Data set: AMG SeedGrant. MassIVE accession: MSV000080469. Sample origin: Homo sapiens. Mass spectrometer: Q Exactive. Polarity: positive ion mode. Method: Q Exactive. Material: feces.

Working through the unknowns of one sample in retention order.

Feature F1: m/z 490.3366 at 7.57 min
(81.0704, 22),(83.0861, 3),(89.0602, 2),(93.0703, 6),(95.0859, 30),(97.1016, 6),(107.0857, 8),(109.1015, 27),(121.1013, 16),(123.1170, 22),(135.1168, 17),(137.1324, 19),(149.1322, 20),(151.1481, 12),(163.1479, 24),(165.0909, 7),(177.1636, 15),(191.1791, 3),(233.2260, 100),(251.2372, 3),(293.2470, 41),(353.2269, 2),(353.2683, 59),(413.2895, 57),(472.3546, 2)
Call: By mass alone: 163.1479 C12H19+, 151.1481 C11H19+, 149.1322 C11H17+, 137.1324 C10H17+, 135.1168 C10H15+, 123.1170 C9H15+, 121.1013 C9H13+, 109.1015 C8H13+, 107.0857 C8H11+, 97.1016 C7H13+, 95.0859 C7H11+, 93.0703 C7H9+, 81.0704 C6H9+.

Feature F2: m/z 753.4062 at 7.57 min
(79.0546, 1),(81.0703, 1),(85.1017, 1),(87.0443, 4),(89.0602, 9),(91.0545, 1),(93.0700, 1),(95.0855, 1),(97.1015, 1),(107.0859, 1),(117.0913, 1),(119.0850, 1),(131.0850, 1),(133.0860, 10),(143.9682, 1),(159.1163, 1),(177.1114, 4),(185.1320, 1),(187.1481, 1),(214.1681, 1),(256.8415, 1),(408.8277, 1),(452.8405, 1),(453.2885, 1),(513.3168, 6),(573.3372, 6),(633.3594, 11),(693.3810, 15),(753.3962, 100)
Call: By mass alone: 159.1163 C12H15+, 133.0860 C6H13O3+, 131.0850 C10H11+, 119.0850 C9H11+, 117.0913 C6H13O2+, 107.0859 C8H11+, 95.0855 C7H11+, 93.0700 C7H9+, 91.0545 C7H7+, 89.0602 C4H9O2+, 87.0443 C4H7O2+, 85.1017 C6H13+, 81.0703 C6H9+, 79.0546 C6H7+.

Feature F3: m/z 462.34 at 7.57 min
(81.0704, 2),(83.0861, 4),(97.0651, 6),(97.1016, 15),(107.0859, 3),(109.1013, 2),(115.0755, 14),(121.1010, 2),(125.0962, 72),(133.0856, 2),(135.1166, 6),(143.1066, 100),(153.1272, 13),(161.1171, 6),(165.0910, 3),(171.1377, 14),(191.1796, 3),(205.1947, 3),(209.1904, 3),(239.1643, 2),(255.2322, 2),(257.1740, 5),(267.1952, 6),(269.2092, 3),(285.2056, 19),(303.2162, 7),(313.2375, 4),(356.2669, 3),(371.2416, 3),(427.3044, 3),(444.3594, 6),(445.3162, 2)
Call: By mass alone: 161.1171 C8H17O3+, 153.1272 C10H17O+, 143.1066 C8H15O2+, 135.1166 C10H15+, 125.0962 C8H13O+, 115.0755 C6H11O2+, 97.1016 C7H13+, 97.0651 C6H9O+.

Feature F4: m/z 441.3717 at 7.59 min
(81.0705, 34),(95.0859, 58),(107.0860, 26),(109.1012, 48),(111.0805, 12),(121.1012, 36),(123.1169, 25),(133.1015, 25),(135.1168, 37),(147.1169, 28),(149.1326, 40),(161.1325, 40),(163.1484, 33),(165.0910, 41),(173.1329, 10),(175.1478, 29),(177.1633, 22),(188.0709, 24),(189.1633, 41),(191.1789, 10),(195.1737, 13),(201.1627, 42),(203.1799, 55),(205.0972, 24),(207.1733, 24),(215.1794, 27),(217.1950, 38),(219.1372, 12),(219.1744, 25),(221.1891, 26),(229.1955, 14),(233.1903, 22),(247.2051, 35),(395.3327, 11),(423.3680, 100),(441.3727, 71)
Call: By mass alone: 173.1329 C13H17+, 163.1484 C12H19+, 161.1325 C12H17+, 149.1326 C11H17+, 147.1169 C11H15+, 135.1168 C10H15+, 133.1015 C10H13+, 123.1169 C9H15+, 121.1012 C9H13+, 111.0805 C7H11O+, 109.1012 C8H13+, 107.0860 C8H11+, 95.0859 C7H11+, 81.0705 C6H9+.

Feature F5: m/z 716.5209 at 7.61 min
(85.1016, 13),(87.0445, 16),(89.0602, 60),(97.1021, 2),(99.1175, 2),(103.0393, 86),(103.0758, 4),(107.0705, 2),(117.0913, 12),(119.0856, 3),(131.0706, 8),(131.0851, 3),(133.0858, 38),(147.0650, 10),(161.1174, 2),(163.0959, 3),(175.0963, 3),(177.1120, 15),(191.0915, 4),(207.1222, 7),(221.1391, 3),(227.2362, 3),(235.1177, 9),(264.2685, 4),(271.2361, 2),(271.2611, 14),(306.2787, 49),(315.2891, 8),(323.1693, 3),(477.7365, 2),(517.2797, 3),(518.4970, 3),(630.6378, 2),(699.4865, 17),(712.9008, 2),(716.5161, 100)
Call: By mass alone: 133.0858 C6H13O3+, 131.0706 C6H11O3+, 117.0913 C6H13O2+, 103.0393 C4H7O3+, 89.0602 C4H9O2+, 87.0445 C4H7O2+, 85.1016 C6H13+.

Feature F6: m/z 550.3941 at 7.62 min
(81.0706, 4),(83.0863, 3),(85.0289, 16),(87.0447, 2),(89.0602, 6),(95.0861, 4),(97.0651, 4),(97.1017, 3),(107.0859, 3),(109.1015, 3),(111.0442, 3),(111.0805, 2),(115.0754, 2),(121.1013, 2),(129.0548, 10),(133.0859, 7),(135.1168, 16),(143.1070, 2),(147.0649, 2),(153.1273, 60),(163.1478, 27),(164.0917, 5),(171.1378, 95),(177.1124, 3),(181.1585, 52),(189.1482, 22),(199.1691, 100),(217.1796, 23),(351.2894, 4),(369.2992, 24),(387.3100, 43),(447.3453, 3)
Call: By mass alone: 171.1378 C10H19O2+, 163.1478 C12H19+, 153.1273 C10H17O+, 135.1168 C10H15+, 133.0859 C6H13O3+, 129.0548 C6H9O3+, 89.0602 C4H9O2+, 85.0289 C4H5O2+.

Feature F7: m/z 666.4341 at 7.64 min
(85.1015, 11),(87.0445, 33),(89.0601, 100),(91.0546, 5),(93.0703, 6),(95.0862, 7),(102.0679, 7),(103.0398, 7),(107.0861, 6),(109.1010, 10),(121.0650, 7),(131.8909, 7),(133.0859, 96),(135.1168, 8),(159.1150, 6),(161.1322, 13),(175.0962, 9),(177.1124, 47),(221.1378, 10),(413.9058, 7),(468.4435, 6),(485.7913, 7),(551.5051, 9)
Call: By mass alone: 161.1322 C12H17+, 135.1168 C10H15+, 133.0859 C6H13O3+, 121.0650 C8H9O+, 109.1010 C8H13+, 107.0861 C8H11+, 95.0862 C7H11+, 93.0703 C7H9+, 91.0546 C7H7+, 89.0601 C4H9O2+, 87.0445 C4H7O2+, 85.1015 C6H13+.

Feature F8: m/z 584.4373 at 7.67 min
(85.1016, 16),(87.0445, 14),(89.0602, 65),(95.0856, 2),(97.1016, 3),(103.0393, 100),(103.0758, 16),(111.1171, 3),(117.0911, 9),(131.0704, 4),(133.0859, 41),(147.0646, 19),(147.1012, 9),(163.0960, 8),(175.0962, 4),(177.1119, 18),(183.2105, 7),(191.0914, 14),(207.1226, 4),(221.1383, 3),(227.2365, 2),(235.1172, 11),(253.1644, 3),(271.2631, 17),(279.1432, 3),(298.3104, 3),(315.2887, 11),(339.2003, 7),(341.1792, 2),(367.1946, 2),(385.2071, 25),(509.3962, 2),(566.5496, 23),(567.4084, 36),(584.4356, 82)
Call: By mass alone: 133.0859 C6H13O3+, 117.0911 C6H13O2+, 103.0758 C5H11O2+, 103.0393 C4H7O3+, 89.0602 C4H9O2+, 87.0445 C4H7O2+, 85.1016 C6H13+.

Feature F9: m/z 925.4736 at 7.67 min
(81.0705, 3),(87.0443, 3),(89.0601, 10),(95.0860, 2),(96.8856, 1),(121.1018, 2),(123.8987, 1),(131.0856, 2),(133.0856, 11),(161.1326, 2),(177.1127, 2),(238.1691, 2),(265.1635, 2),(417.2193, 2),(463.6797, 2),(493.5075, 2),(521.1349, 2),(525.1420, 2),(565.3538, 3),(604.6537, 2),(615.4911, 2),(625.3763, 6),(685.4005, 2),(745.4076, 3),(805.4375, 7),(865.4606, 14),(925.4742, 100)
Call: By mass alone: 161.1326 C12H17+, 131.0856 C10H11+, 121.1018 C9H13+, 95.0860 C7H11+, 89.0601 C4H9O2+, 87.0443 C4H7O2+, 81.0705 C6H9+.

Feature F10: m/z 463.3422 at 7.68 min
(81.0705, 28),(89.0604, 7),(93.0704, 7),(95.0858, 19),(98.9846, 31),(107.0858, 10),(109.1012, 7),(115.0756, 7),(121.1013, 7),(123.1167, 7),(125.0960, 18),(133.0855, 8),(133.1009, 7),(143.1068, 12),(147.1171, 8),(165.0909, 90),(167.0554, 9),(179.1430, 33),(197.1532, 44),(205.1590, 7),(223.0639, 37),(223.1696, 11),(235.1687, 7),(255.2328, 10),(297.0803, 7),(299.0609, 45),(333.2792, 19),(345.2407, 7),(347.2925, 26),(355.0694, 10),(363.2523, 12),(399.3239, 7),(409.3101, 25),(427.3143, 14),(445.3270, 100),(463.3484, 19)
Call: By mass alone: 147.1171 C11H15+, 143.1068 C8H15O2+, 133.1009 C10H13+, 125.0960 C8H13O+, 123.1167 C9H15+, 121.1013 C9H13+, 115.0756 C6H11O2+, 109.1012 C8H13+, 107.0858 C8H11+, 95.0858 C7H11+, 93.0704 C7H9+, 89.0604 C4H9O2+, 81.0705 C6H9+.

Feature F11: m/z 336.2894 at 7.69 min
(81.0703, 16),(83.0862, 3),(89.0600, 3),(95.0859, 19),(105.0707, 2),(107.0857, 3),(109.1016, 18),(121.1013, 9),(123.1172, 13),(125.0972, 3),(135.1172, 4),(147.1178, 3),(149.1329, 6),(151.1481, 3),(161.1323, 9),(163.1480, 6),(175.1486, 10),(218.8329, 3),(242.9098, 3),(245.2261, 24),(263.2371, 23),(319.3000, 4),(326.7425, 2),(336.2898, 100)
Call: By mass alone: 163.1480 C12H19+, 161.1323 C12H17+, 151.1481 C11H19+, 149.1329 C11H17+, 135.1172 C10H15+, 123.1172 C9H15+, 121.1013 C9H13+, 109.1016 C8H13+, 107.0857 C8H11+, 95.0859 C7H11+, 89.0600 C4H9O2+, 81.0703 C6H9+.

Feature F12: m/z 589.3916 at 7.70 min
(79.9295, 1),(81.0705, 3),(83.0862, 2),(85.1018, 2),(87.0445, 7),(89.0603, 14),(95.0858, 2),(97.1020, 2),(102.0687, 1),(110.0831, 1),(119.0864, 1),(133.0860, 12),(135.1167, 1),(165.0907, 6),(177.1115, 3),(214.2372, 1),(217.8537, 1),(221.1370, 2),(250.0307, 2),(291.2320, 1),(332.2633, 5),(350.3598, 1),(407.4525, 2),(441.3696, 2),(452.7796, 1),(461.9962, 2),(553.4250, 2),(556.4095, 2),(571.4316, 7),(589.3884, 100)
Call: By mass alone: 135.1167 C10H15+, 133.0860 C6H13O3+, 95.0858 C7H11+, 89.0603 C4H9O2+, 87.0445 C4H7O2+, 85.1018 C6H13+, 81.0705 C6H9+.

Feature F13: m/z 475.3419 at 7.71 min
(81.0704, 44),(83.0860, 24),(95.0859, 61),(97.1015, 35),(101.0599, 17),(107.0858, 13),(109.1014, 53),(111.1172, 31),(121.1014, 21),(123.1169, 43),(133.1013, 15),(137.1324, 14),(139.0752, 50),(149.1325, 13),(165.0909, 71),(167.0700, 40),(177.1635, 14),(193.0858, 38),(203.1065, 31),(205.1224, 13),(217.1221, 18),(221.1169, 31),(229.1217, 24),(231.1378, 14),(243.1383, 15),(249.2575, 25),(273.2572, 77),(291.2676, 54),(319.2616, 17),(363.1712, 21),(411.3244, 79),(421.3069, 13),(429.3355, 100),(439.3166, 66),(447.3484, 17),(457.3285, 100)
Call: By mass alone: 149.1325 C11H17+, 137.1324 C10H17+, 133.1013 C10H13+, 123.1169 C9H15+, 121.1014 C9H13+, 111.1172 C8H15+, 109.1014 C8H13+, 107.0858 C8H11+, 101.0599 C5H9O2+, 97.1015 C7H13+, 95.0859 C7H11+, 83.0860 C6H11+, 81.0704 C6H9+.

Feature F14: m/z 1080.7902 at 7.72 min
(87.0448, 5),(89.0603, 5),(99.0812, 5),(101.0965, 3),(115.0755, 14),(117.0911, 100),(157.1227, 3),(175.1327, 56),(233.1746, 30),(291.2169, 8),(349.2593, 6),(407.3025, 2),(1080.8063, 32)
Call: By mass alone: 117.0911 C6H13O2+, 115.0755 C6H11O2+, 89.0603 C4H9O2+.

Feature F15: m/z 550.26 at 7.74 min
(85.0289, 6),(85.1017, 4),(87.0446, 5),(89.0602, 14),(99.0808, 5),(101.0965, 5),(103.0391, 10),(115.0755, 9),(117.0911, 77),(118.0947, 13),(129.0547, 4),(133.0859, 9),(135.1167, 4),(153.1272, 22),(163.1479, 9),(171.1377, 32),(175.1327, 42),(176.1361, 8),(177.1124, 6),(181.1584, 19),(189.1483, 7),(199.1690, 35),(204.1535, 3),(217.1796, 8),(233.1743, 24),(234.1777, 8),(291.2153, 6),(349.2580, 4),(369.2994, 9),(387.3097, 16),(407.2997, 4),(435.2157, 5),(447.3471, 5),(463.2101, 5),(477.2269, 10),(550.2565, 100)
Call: By mass alone: 163.1479 C12H19+, 153.1272 C10H17O+, 135.1167 C10H15+, 133.0859 C6H13O3+, 117.0911 C6H13O2+, 115.0755 C6H11O2+, 103.0391 C4H7O3+, 101.0965 C6H13O+, 99.0808 C6H11O+, 89.0602 C4H9O2+, 87.0446 C4H7O2+, 85.0289 C4H5O2+.

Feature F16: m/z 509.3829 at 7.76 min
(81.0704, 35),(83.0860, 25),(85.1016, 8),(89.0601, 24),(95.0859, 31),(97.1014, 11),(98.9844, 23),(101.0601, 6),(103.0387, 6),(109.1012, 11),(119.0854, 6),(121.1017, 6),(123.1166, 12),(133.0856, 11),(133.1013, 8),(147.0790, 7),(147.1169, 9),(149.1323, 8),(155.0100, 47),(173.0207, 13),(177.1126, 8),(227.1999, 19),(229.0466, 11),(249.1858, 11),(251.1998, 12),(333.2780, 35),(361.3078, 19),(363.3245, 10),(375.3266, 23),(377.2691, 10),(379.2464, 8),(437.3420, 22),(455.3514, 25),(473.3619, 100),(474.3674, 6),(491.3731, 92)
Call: By mass alone: 149.1323 C11H17+, 147.1169 C11H15+, 133.1013 C10H13+, 123.1166 C9H15+, 121.1017 C9H13+, 119.0854 C9H11+, 109.1012 C8H13+, 103.0387 C4H7O3+, 101.0601 C5H9O2+, 97.1014 C7H13+, 95.0859 C7H11+, 89.0601 C4H9O2+, 85.1016 C6H13+, 83.0860 C6H11+, 81.0704 C6H9+.
